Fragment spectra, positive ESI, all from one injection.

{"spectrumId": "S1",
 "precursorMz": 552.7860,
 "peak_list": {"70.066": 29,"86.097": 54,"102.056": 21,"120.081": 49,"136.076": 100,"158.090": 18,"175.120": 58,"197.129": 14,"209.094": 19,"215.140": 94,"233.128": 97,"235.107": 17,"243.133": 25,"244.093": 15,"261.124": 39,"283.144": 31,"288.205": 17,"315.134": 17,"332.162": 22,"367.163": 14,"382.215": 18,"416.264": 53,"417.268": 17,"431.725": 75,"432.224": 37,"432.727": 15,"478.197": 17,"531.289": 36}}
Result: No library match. Formula: undetermined. By mass alone: 120.081 C8H10N+, 102.056 C4H8NO2+, 86.097 C5H12N+, 70.066 C4H8N+. Elutes at 3.6 min.

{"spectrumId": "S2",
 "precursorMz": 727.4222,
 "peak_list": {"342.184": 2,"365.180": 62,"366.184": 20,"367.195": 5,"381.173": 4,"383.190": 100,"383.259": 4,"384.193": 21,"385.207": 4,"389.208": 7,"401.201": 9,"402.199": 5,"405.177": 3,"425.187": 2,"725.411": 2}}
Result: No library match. Formula: undetermined. Elutes at 7.3 min.

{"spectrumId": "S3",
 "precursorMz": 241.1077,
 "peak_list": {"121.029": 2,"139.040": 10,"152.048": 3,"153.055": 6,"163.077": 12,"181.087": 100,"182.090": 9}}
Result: [M+H]+ of C12H16O5; best candidate, uncertain: CMPF, CCCc1oc(CCC(=O)O)c(C(=O)O)c1C. Class: Fatty Acyls. Confidence 0.68. Elutes at 5.2 min.
Possible structures for C12H16O5 [M+H]+ (probability): CMPF, CCCc1oc(CCC(=O)O)c(C(=O)O)c1C 0.68; 3-methyl-5-carboxypropyl-2-furanpropanoic acid, Cc1cc(CCCC(=O)O)oc1CCC(=O)O 0.04; other 0.28
Fragment ions: 139.040 C7H7O3+; 153.055 C8H9O3+ (loss of C4H8O2); 163.077 C10H11O2+ (loss of C2H6O3); 181.087 C10H13O3+ (loss of C2H4O2)

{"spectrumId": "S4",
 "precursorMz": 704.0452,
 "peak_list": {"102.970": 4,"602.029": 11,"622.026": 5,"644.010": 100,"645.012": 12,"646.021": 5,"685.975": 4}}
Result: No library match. Formula: undetermined. Elutes at 0.8 min.

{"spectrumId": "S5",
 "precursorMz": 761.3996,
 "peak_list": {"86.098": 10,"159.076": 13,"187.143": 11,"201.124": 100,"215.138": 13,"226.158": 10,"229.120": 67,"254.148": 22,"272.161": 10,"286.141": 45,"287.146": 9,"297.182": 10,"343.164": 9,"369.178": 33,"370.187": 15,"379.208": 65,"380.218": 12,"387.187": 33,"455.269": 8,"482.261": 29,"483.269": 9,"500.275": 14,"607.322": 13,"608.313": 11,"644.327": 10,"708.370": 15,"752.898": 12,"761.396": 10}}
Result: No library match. Formula: undetermined. Elutes at 4.5 min.

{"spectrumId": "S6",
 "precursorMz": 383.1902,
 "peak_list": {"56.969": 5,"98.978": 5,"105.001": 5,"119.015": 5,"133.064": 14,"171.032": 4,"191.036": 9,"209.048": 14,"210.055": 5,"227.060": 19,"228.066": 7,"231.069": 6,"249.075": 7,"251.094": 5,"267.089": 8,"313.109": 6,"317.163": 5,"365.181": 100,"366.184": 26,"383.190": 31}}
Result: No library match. Ranked ion formulas (unconfirmed): C21H24FN4O2+, score 0.65. The first would be C21H23FN4O2 as [M+H]+. If C21H24FN4O2+: fragment formulas: 365.181 C21H22FN4O+, 267.089 C14H11N4O2+, 231.069 C11H8FN4O+, 210.055 C13H8NO2+, 171.032 C5H4FN4O2+. Neutral losses: H2O to 365.181. Elutes at 7.2 min.

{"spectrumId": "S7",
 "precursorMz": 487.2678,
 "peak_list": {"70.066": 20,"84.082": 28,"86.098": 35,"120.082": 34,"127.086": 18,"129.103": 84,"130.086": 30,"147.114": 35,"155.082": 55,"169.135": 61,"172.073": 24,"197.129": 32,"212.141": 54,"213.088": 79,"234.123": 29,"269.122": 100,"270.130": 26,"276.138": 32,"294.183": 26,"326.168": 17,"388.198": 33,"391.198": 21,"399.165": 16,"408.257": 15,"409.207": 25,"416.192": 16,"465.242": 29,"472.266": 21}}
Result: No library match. Formula: undetermined. By mass alone: 155.082 C7H11N2O2+, 147.114 C6H15N2O2+, 129.103 C6H13N2O+, 70.066 C4H8N+. Elutes at 3.9 min.

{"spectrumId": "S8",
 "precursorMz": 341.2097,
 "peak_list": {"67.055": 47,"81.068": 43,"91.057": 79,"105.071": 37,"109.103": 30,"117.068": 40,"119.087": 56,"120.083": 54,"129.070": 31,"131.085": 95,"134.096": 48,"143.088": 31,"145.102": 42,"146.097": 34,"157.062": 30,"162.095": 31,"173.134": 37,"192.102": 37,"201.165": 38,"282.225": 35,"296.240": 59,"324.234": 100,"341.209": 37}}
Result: Likely formula C20H30O3 ([M+Na]+, ion C20H30NaO3+). Much of the strong signal is not assigned to this ion. Elutes at 6.9 min.

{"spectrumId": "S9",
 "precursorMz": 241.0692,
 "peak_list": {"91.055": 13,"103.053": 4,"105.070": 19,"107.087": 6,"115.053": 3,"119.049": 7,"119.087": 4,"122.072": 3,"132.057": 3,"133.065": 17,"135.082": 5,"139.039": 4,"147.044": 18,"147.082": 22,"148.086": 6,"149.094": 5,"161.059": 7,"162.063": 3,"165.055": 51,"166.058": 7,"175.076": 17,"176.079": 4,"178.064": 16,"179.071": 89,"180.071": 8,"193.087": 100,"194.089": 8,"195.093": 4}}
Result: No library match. Formula: undetermined. By mass alone: 91.055 C7H7+. Elutes at 3.9 min.

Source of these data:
Organism: Homo sapiens
MS platform: maXis
Study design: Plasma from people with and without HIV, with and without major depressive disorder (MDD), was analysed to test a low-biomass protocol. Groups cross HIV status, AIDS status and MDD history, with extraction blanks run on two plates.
Material: blood plasma
Clinical group: HIV+, Current MDD
Mdd onset: After HIV
Data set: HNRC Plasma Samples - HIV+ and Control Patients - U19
